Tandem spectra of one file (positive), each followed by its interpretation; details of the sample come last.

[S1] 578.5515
strong (>30%): 298.3107 [C19H40NO+] 560.5399 [C37H70NO2+] 561.5486 578.5514 [C37H72NO3+ precursor]
medium (5-30%): 81.0700 [C6H9+] 165.0912 [C10H13O2+] 268.3016 280.3008 296.2942 [C19H38NO+] 299.3118 316.3197 [C19H42NO2+] 542.5373 558.4490
weak (<5%): 95.0859 109.1010 [C8H13+] 281.3040 543.5339 562.5475
Tentatively the lipid Cer 37:2;O2 (C37H71NO3, [M+H]+). Retention time: 528 s.

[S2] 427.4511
strong (>30%): 83.0853 [C6H11+] 85.1010 [C6H13+] 97.1015 [C7H13+] 111.1169 [C8H15+] 125.1331 [C9H17+] 165.0904
medium (5-30%): 81.0703 [C6H9+] 99.1180 113.1313 127.1489 139.1477 [C10H19+] 141.1645 [C10H21+] 153.1646 163.1121 167.1805 425.3794
weak (<5%): 112.1218 149.0966
Tentative composition C28H59O2+. Retention time: 525 s.
Candidates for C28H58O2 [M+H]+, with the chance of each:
  0.12 1,28-Octacosanediol, OCCCCCCCCCCCCCCCCCCCCCCCCCCCCO
  0.88 none of these

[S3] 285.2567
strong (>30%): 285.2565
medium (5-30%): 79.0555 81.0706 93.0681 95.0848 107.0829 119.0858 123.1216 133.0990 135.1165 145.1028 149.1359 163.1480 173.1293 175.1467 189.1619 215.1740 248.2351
Tentative composition C21H33+. Retention time: 525 s.

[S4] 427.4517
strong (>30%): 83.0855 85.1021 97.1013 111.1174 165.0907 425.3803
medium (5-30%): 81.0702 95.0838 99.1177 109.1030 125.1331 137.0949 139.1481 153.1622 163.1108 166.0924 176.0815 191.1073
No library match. Candidate ion formulas, none certain: C28H59O2+ 0.38. Low-mass fragments fit 139.1481 C10H19+, 97.1013 C7H13+, 83.0855 C6H11+, 81.0702 C6H9+. Retention time: 526 s.

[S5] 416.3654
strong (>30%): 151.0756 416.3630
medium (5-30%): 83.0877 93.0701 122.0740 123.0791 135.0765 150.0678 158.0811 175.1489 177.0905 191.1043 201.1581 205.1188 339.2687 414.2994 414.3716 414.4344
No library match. No formula scored well. Low-mass fragments fit 158.0811 C7H12NO3+, 151.0756 C9H11O2+, 93.0701 C7H9+. Retention time: 537 s.

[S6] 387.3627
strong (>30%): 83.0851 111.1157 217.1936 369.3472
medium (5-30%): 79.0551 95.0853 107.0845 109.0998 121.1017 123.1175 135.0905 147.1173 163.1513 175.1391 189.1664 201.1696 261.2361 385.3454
Composition C27H47O+; not identified further. A better scan would help confirm this. Retention time: 536 s.

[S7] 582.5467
strong (>30%): 296.2949 [C19H38NO+]
medium (5-30%): 268.3014 297.2987 314.3051 [C19H40NO2+] 546.5256 564.5347 [C36H70NO3+] 565.5345 566.5485 582.5481 [C36H72NO4+ precursor]
weak (<5%): 151.0779 280.3065 284.2950 315.3085 322.2698 547.5247 561.5402 562.5500 579.5466
Tentatively the lipid Cer 36:1;O3 (C36H71NO4, [M+H]+). A better scan would help confirm this. Retention time: 534 s.

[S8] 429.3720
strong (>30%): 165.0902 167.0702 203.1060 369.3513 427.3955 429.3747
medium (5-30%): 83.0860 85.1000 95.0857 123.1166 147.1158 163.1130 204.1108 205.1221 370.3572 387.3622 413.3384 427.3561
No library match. No formula scored well. Losses from the precursor: C2H2O to 387.3622, C2H4O2 to 369.3513. Low-mass fragments fit 167.0702 C9H11O3+, 123.1166 C9H15+, 95.0857 C7H11+, 83.0860 C6H11+. Retention time: 535 s.

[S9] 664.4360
strong (>30%): 120.0435 [C7H6NO+] 138.0553 [C7H8NO2+] 189.1631 [C14H21+] 405.3510 [C30H45+] 527.3886 [C37H51O2+] 528.3907
medium (5-30%): 95.0853 [C7H11+] 109.1011 [C8H13+] 121.1033 159.1164 [C12H15+] 201.1619 203.1793 [C15H23+] 213.1621 227.1769 295.2426 406.3552 542.3979 [C37H52NO2+] 664.4427 [C44H58NO4+ precursor]
Tentatively Zucchini factor B, CC1(COC(=O)c2ccccc2)CCC2(C)CCC3(C)C4=CCC5C(C)(CCC(OC(=O)c6ccc(N)cc6)C5(C)C)C4=CCC3(C)C2C1 or a related isomer (C44H57NO4, [M+H]+). Retention time: 532 s.
Candidates, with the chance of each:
  0.41 Zucchini factor B, CC1(COC(=O)c2ccccc2)CCC2(C)CCC3(C)C4=CCC5C(C)(CCC(OC(=O)c6ccc(N)cc6)C5(C)C)C4=CCC3(C)C2C1 as [M+H]+
  0.05 7-Epizucchini factor A, CC1(COC(=O)c2ccccc2)CCC2(C)CCC3(C)C4=C(CCC3(C)C2C1)C1(C)CCC(OC(=O)c2ccc(N)cc2)C(C)(C)C1CC4O as [M+H-H2O]+
  0.54 none of these

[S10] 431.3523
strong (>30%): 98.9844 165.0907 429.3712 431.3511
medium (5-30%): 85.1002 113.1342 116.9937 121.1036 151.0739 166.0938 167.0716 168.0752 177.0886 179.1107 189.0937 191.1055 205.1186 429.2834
Tentative composition C28H47O3+. A better scan would help confirm this. Retention time: 539 s.

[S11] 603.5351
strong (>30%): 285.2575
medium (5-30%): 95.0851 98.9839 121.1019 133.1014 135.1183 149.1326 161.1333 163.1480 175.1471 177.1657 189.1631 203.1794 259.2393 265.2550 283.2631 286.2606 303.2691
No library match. Candidate ion formulas, none certain: C39H71O4+ 0.68. The first would be C39H70O4 as [M+H]+. Assuming C39H71O4+: fragment formulas: 285.2575 C21H33+, 283.2631 C18H35O2+, 203.1794 C15H23+, 189.1631 C14H21+, 175.1471 C13H19+, 163.1480 C12H19+, 149.1326 C11H17+, 133.1014 C10H13+, 121.1019 C9H13+, 95.0851 C7H11+. Retention time: 528 s.

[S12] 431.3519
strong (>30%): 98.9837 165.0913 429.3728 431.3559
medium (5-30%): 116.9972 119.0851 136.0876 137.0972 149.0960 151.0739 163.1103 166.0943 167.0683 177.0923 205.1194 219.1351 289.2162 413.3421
Tentative composition C28H47O3+. A better scan would help confirm this. Retention time: 541 s.

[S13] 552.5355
strong (>30%): 534.5244 [C35H68NO2+] 552.5367 [C35H70NO3+ precursor]
medium (5-30%): 81.0682 252.2680 [C17H34N+] 270.2768 271.2870 288.2902 [C17H38NO2+] 535.5215 550.6368
weak (<5%): 95.0851 [C7H11+] 119.0871 131.0853 [C10H11+] 185.1340 205.1568 240.2710 289.2923 516.5111 [C35H66NO+] 550.5250
C35H70NO3+; most likely C35H69NO3 as [M+H]+. No structure assigned. Class: Sphingolipids. A better scan would help confirm this. Retention time: 528 s.

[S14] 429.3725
strong (>30%): 165.0905 [C10H13O2+] 429.3720 [C29H49O2+ precursor]
medium (5-30%): 149.0952 [C10H13O+] 163.1106 [C11H15O+] 166.0934 177.0896 205.1222 [C13H17O2+] 219.1363 427.3921
weak (<5%): 137.0955 [C9H13O+] 151.0748 [C9H11O2+] 175.1110 [C12H15O+] 187.1145 191.1047 201.1264 [C14H17O+] 233.1529 [C15H21O2+] 289.2173 303.2321 [C20H31O2+]
C29H49O2+; most likely C29H48O2 as [M+H]+. No structure assigned. Retention time: 528 s.
Candidates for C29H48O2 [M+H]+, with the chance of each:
  0.30 C=C(C)CCCC(C)CCCC(C)CCCC1(C)CCc2c(C)c(O)c(C)c(C)c2O1
  0.03 C=C(C)C(CCC(C)CCCC(C)C)CCC1(C)CCc2c(C)c(O)c(C)c(C)c2O1
  0.67 none of these

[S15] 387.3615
strong (>30%): 147.1165 [C11H15+] 369.3516 [C27H45+] 370.3572 387.3638 [C27H47O+ precursor]
medium (5-30%): 79.0541 [C6H7+] 81.0701 [C6H9+] 83.0841 95.0850 [C7H11+] 107.0839 109.1005 [C8H13+] 121.1012 [C9H13+] 133.1029 135.1160 [C10H15+] 161.1351 175.1490 187.1505 201.1621 385.3400
Likely Cholesterol, CC(C)CCCC(C)C1CCC2C3CC=C4CC(O)CCC4(C)C3CCC12C or a close isomer (C27H46O, [M+H]+). Retention time: 536 s.
Candidates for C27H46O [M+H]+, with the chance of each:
  0.23 Cholesterol, CC(C)CCCC(C)C1CCC2C3CC=C4CC(O)CCC4(C)C3CCC12C
  0.07 CC(C)CCCC(C)C1CC2C3CC=C4CC(O)CCC4(C)C3CCC2(C)C1
  0.05 CC(C)CCCC(C)C1CCC2C3=CCC4CCCC(O)C4(C)C3CCC21C
  0.04 CC(C)CCCC(C)C1CCC2(C)C3=CCC4CC(O)CCC4(C)C3CCC12
  0.61 none of these

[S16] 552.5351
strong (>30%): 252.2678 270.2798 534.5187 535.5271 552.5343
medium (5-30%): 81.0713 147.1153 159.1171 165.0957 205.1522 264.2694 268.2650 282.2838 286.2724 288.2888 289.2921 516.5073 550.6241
Composition C35H70NO3+; not identified further. Retention time: 533 s.

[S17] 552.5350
strong (>30%): 264.2687 [C18H34N+] 534.5271
medium (5-30%): 252.2710 265.2723 268.2993 [C18H38N+] 278.2813 282.2829 292.3003 [C20H38N+] 293.3037 516.5216 535.5347 536.5349 550.6294
weak (<5%): 95.0875 111.1127 123.1182 142.0810 270.3022
Tentatively the lipid Cer 35:1;O2 (C35H69NO3, [M+H]+). A better scan would help confirm this. Retention time: 542 s.

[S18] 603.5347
strong (>30%): 285.2567 [C21H33+]
medium (5-30%): 81.0697 [C6H9+] 95.0855 [C7H11+] 109.1010 [C8H13+] 121.1011 [C9H13+] 135.1168 [C10H15+] 149.1322 [C11H17+] 161.1331 [C12H17+] 163.1482 [C12H19+] 175.1473 [C13H19+] 189.1642 [C14H21+] 203.1786 [C15H23+] 259.2415 [C19H31+] 265.2531 283.2592 286.2609 301.2512 [C21H33O+] 303.2675 [C21H35O+]
Tentative composition C39H71O4+. This spectrum alone may not be enough to confirm it. Retention time: 524 s.

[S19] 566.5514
strong (>30%): 548.5397 [C36H70NO2+] 549.5423 566.5499 [C36H72NO3+ precursor]
medium (5-30%): 81.0700 [C6H9+] 95.0849 [C7H11+] 109.1009 [C8H13+] 139.0859 151.0739 264.2673 [C18H34N+] 266.2855 267.2859 282.2823 284.2933 [C18H38NO+] 302.3067 310.3067 530.5170 546.5206 550.5328
Tentatively the lipid Cer 36:1;O2 (C36H71NO3, [M+H]+). A better scan would help confirm this. Retention time: 541 s.

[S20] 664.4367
strong (>30%): 120.0446 [C7H6NO+] 138.0553 [C7H8NO2+] 203.1774 405.3522 [C30H45+] 527.3879 [C37H51O2+] 528.3922
medium (5-30%): 95.0859 [C7H11+] 105.0680 109.1005 [C8H13+] 147.1160 [C11H15+] 159.1167 [C12H15+] 171.1152 189.1622 213.1649 295.2344 406.3531 542.4028 664.4384 [C44H58NO4+ precursor]
Tentatively Zucchini factor B, CC1(COC(=O)c2ccccc2)CCC2(C)CCC3(C)C4=CCC5C(C)(CCC(OC(=O)c6ccc(N)cc6)C5(C)C)C4=CCC3(C)C2C1 or a related isomer (C44H57NO4, [M+H]+). Retention time: 534 s.
Candidates, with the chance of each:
  0.41 Zucchini factor B, CC1(COC(=O)c2ccccc2)CCC2(C)CCC3(C)C4=CCC5C(C)(CCC(OC(=O)c6ccc(N)cc6)C5(C)C)C4=CCC3(C)C2C1 as [M+H]+
  0.05 7-Epizucchini factor A, CC1(COC(=O)c2ccccc2)CCC2(C)CCC3(C)C4=C(CCC3(C)C2C1)C1(C)CCC(OC(=O)c2ccc(N)cc2)C(C)(C)C1CC4O as [M+H-H2O]+
  0.54 none of these

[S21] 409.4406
strong (>30%): 83.0855 [C6H11+] 97.1008 [C7H13+] 111.1173 [C8H15+]
medium (5-30%): 81.0705 [C6H9+] 85.0952 86.1047 95.0844 [C7H11+] 98.1033 99.1171 [C7H15+] 125.1304 131.0832 133.1078 139.1491 149.1379 175.1152 175.1444 368.3855 407.3412
C28H57O+; most likely C28H56O as [M+H]+. No structure assigned. A better scan would help confirm this. Retention time: 526 s.

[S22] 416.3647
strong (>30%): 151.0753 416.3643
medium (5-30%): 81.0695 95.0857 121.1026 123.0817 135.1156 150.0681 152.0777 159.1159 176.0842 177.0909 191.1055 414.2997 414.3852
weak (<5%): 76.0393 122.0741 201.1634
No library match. Candidate ion formulas, none certain: C24H51NO2P+ 0.12. Low-mass fragments fit 151.0753 C9H11O2+, 95.0857 C7H11+, 81.0695 C6H9+. Retention time: 537 s.

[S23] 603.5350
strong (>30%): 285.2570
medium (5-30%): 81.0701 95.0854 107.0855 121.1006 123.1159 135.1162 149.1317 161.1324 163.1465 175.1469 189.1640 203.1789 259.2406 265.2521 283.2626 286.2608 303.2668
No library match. Candidate ion formulas, none certain: C39H71O4+ 0.74. The first would be C39H70O4 as [M+H]+. Assuming C39H71O4+: main product ions: 303.2668 C21H35O+, 285.2570 C21H33+, 283.2626 C18H35O2+, 265.2521 C18H33O+, 259.2406 C19H31+, 203.1789 C15H23+, 189.1640 C14H21+, 175.1469 C13H19+, 161.1324 C12H17+, 149.1317 C11H17+, 135.1162 C10H15+, 123.1159 C9H15+, 121.1006 C9H13+, 107.0855 C8H11+, 95.0854 C7H11+, 81.0701 C6H9+. Retention time: 527 s.

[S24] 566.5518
strong (>30%): 284.2945 [C18H38NO+] 548.5400 [C36H70NO2+] 549.5485 566.5490 [C36H72NO3+ precursor]
medium (5-30%): 81.0690 [C6H9+] 109.1005 [C8H13+] 264.2682 [C18H34N+] 266.2835 [C18H36N+] 282.2775 285.2960 302.3014 530.5379 546.5253 550.5554
weak (<5%): 97.1006 [C7H13+] 240.2676 [C16H34N+] 265.2670 303.3047 [C22H39+]
Tentatively the lipid Cer 36:1;O2 (C36H71NO3, [M+H]+). Retention time: 542 s.

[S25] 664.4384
strong (>30%): 120.0442 [C7H6NO+] 138.0538 [C7H8NO2+] 189.1633 [C14H21+] 405.3516 [C30H45+] 527.3881 [C37H51O2+] 528.3895
medium (5-30%): 95.0849 [C7H11+] 109.1003 [C8H13+] 159.1163 [C12H15+] 169.1001 [C13H13+] 171.1167 [C13H15+] 199.1494 201.1636 [C15H21+] 213.1650 267.2115 295.2397 406.3523 542.4041
Tentatively Zucchini factor B, CC1(COC(=O)c2ccccc2)CCC2(C)CCC3(C)C4=CCC5C(C)(CCC(OC(=O)c6ccc(N)cc6)C5(C)C)C4=CCC3(C)C2C1 or a related isomer (C44H57NO4, [M+H]+). Retention time: 531 s.
Candidates, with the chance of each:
  0.41 Zucchini factor B, CC1(COC(=O)c2ccccc2)CCC2(C)CCC3(C)C4=CCC5C(C)(CCC(OC(=O)c6ccc(N)cc6)C5(C)C)C4=CCC3(C)C2C1 as [M+H]+
  0.05 7-Epizucchini factor A, CC1(COC(=O)c2ccccc2)CCC2(C)CCC3(C)C4=C(CCC3(C)C2C1)C1(C)CCC(OC(=O)c2ccc(N)cc2)C(C)(C)C1CC4O as [M+H-H2O]+
  0.54 none of these

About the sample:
Organism or sample type: Homo sapiens
MS platform: maXis
Preparation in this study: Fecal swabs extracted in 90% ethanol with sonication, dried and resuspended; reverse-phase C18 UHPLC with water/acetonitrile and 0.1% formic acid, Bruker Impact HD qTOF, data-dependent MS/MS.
Extract: 90% ethanol
Material: feces (swab extract)
Data set: AMG 500 09202016
